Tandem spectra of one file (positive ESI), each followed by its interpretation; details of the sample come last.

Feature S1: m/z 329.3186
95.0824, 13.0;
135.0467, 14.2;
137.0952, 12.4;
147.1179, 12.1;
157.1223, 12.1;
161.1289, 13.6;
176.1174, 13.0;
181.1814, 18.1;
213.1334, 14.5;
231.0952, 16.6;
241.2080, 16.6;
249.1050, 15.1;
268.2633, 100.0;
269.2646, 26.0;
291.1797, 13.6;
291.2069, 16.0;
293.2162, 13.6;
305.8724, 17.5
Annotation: Ion formula probably C19H41N2O2+. Some main peaks are unassigned, so the spectrum may be mixed. RT = 5.3 min

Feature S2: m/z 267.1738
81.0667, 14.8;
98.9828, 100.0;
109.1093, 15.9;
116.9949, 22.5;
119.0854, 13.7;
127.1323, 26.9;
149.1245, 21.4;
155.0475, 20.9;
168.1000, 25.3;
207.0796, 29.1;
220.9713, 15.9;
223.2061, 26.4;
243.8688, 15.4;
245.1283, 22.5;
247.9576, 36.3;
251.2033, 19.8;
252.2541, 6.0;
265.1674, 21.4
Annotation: Composition C12H28O4P+; not identified further. Some main peaks are unassigned, so the spectrum may be mixed. RT = 5.9 min

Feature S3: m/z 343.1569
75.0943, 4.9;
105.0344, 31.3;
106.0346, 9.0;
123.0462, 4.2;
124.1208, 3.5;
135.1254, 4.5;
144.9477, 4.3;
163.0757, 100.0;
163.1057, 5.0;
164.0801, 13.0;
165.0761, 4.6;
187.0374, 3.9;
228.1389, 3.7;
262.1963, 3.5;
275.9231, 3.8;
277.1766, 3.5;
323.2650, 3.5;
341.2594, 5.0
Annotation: Tentatively Di(propylene glycol) dibenzoate, CC(COCC(C)OC(=O)c1ccccc1)OC(=O)c1ccccc1 (C20H22O5, [M+H]+). A better scan would help confirm this. RT = 6.2 min.
Fragment ions: 105.0344: C7H5O+; 163.0757: C10H11O2+ loss of C10H12O3; 165.0761: C6H13O5+ loss of C14H10
Structure candidates for C20H22O5 [M+H]+, most likely first: Di(propylene glycol) dibenzoate, CC(COCC(C)OC(=O)c1ccccc1)OC(=O)c1ccccc1 52%; 2-(2-benzoyloxypropoxy)propyl benzoate, CC(COC(=O)c1ccccc1)OCC(C)OC(=O)c1ccccc1 19%; 3-(3-benzoyloxypropoxy)propyl benzoate, O=C(OCCCOCCCOC(=O)c1ccccc1)c1ccccc1 7%; not listed 22%

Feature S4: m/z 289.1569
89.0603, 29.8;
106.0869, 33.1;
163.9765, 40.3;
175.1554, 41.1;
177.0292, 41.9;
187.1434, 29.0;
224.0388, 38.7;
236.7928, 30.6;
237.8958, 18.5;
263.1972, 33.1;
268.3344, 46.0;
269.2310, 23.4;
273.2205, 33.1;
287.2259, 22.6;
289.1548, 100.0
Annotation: Ion formula probably C12H27NaO4P+. This ion alone may not settle the call. RT = 6.0 min

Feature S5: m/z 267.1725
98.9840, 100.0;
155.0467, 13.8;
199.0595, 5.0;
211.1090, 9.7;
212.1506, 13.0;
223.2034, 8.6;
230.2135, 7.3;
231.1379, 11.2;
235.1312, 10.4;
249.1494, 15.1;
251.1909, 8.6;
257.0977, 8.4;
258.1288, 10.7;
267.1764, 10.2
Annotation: Composition C12H28O4P+; not identified further. A better scan would help confirm this. RT = 5.9 min.
Fragment ions: 98.9840: H4O4P+ loss of C12H24; 155.0467: C4H12O4P+ loss of C8H16; 211.1090: C8H20O4P+ loss of C4H8
Structure candidates for C12H27O4P [M+H]+, most likely first: Tributyl phosphate, CCCCOP(=O)(OCCCC)OCCCC 24%; Triisobutyl phosphate, CC(C)COP(=O)(OCC(C)C)OCC(C)C 4%; not listed 72%

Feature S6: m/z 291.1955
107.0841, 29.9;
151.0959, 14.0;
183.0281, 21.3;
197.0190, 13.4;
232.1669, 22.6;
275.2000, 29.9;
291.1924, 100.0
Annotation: Ion formula probably C16H28NaO3+. This ion alone may not settle the call. RT = 6.1 min

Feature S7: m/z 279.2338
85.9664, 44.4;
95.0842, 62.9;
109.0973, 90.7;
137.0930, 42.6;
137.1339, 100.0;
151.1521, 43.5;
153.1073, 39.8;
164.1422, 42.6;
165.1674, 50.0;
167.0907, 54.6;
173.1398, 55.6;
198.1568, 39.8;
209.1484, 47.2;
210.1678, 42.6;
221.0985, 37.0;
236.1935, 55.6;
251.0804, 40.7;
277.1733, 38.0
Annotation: Unassigned. RT = 6.0 min

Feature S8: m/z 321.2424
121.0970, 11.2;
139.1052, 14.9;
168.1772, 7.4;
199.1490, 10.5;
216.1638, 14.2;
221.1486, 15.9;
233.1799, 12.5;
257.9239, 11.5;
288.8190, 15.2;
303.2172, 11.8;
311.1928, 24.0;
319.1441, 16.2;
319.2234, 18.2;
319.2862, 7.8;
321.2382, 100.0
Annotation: Ion formula probably C18H34NaO3+. This ion alone may not settle the call. RT = 6.3 min

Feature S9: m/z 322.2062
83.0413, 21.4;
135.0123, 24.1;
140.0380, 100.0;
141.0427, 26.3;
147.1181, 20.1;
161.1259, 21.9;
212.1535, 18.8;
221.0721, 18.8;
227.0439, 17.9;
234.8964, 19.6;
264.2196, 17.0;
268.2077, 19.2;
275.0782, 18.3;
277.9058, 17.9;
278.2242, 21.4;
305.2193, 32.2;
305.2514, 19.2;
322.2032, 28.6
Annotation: Ion formula probably C15H32NO4S+. This ion alone may not settle the call. RT = 5.0 min

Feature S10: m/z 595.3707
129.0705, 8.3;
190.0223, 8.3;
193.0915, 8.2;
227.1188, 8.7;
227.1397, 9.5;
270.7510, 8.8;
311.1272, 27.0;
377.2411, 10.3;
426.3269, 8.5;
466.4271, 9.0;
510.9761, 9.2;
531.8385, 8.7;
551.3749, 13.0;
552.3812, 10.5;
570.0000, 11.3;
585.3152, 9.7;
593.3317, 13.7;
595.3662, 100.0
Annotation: Losses from the precursor: CO2 to 551.3749. Small ions: 129.0705 C10H9+. RT = 5.4 min

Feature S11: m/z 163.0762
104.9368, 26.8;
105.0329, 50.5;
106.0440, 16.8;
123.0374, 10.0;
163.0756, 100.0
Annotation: Likely formula C10H10O2 ([M+H]+, ion C10H11O2+). RT = 6.2 min

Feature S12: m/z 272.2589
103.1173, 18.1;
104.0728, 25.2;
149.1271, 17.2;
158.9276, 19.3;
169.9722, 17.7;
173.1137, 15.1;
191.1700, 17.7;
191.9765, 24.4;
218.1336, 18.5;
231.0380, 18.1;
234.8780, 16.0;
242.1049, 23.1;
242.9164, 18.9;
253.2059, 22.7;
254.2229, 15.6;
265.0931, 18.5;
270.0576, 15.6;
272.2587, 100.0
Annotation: Composition C16H34NO2+; not identified further. A better scan would help confirm this. Some main peaks are unassigned, so the spectrum may be mixed. RT = 4.9 min

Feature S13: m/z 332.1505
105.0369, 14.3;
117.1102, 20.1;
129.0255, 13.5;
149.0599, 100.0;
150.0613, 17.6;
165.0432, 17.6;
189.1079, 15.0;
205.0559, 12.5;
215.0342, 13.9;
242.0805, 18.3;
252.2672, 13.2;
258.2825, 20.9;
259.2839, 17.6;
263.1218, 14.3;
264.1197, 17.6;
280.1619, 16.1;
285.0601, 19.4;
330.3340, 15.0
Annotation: Ion formula probably C18H22NO5+. A better scan would help confirm this. RT = 5.6 min

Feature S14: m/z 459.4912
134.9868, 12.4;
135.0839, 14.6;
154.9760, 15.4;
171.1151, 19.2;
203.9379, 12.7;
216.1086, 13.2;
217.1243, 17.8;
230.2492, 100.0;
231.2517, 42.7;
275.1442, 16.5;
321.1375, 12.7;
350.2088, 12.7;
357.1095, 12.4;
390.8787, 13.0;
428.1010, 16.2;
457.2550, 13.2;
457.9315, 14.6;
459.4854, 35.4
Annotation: Ion formula probably C28H63N2O2+. A better scan would help confirm this. Some main peaks are unassigned, so the spectrum may be mixed. RT = 5.0 min

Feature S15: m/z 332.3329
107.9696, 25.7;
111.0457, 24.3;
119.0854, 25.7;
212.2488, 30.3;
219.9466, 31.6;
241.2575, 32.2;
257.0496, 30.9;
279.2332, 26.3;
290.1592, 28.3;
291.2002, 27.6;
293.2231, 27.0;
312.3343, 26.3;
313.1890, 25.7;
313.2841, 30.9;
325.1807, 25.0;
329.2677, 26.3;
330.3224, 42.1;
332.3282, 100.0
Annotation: Small ions: 119.0854 C9H11+. RT = 6.1 min

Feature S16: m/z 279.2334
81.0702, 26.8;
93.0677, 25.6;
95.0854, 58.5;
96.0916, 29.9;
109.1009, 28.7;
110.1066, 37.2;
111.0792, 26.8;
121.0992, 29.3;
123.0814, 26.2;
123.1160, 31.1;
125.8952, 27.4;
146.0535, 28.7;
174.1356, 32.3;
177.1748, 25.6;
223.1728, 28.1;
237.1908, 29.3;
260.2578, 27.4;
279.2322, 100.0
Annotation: Composition C18H31O2+; not identified further. Some main peaks are unassigned, so the spectrum may be mixed. RT = 6.1 min

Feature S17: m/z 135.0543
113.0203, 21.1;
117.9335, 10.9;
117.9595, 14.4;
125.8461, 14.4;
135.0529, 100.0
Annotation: Composition C5H8N2NaO+; not identified further. This ion alone may not settle the call. RT = 6.0 min

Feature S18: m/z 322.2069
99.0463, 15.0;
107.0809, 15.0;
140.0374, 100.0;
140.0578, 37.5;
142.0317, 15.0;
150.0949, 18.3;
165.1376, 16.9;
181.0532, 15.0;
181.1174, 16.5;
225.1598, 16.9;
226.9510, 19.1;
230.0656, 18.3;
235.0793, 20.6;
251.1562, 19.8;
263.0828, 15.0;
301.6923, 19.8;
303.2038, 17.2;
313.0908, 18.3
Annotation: Ion formula probably C15H32NO4S+. This ion alone may not settle the call. Some main peaks are unassigned, so the spectrum may be mixed. RT = 5.0 min

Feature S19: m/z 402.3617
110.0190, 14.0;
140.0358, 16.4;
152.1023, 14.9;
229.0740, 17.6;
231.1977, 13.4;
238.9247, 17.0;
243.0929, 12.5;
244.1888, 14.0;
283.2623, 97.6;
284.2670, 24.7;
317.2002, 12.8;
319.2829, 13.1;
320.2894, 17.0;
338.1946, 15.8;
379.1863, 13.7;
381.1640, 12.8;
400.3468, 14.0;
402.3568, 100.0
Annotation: Ion formula probably C23H48NO4+. RT = 6.1 min

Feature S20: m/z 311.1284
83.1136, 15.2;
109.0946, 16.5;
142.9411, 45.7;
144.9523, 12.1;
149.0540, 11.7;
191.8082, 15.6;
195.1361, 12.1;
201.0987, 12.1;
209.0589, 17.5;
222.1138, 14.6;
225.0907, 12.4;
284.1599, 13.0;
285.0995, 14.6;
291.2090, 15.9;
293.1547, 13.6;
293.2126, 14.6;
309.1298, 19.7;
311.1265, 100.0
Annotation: Ion formula probably C19H19O4+. The call may need more than this one scan. Some main peaks are unassigned, so the spectrum may be mixed. RT = 5.5 min

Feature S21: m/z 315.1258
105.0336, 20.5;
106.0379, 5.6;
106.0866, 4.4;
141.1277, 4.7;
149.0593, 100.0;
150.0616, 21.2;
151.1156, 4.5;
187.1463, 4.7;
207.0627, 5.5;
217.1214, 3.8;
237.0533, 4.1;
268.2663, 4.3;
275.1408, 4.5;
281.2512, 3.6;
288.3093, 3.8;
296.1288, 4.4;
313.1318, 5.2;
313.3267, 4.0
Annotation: Ion formula probably C18H19O5+. This ion alone may not settle the call. RT = 5.5 min.
Fragment ions: 105.0336: C7H5O+; 149.0593: C9H9O2+ loss of C9H10O3; 237.0533: C15H9O3+ loss of C3H10O2

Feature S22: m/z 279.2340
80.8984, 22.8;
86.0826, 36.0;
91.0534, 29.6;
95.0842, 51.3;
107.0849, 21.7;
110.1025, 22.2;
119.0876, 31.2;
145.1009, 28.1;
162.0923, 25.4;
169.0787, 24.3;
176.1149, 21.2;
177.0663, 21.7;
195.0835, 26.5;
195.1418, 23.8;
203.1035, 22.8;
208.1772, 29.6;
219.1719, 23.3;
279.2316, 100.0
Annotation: Ion formula probably C18H31O2+. Some main peaks are unassigned, so the spectrum may be mixed. RT = 6.0 min

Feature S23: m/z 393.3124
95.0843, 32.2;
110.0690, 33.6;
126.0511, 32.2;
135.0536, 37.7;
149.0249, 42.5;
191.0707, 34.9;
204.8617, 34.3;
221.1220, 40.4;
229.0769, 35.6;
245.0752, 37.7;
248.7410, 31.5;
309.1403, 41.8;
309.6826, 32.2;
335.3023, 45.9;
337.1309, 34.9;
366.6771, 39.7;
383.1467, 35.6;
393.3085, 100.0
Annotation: Ion formula probably C21H42N2NaO3+. A better scan would help confirm this. RT = 5.3 min

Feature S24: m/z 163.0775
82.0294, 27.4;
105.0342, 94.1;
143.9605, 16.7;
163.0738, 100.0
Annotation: Composition C10H11O2+; not identified further. A better scan would help confirm this. RT = 6.2 min.
Fragment ions: 105.0342: C7H5O+ loss of C3H6O; 163.0738: C10H11O2+ (precursor)
Structure candidates, most likely first: Allyl benzoate, C=CCOC(=O)c1ccccc1 as [M+H]+ 30%; Benzoylacetone, CC(=O)CC(=O)c1ccccc1 as [M+H]+ 9%; 3-hydroxypropyl benzoate, O=C(OCCCO)c1ccccc1 as [M+H-H2O]+ 5%; not listed 56%

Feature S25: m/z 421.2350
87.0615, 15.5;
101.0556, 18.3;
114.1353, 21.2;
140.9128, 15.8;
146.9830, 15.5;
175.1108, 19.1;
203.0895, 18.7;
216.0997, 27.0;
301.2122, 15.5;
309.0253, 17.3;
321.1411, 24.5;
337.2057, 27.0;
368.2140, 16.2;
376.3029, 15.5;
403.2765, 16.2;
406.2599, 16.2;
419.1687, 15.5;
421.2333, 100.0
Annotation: Ion formula probably C18H39NaO7P+. Some main peaks are unassigned, so the spectrum may be mixed. RT = 6.3 min

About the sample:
Species: Homo sapiens
Acquired on: maXis
Method: C18 reverse phase, ESI positive, maXis
Material: mobile phone surface swab
Extract: ethanol-water (1:1)
Project: Trace detection of skin molecules on objects Volunteers 1-11 MS/MS Data
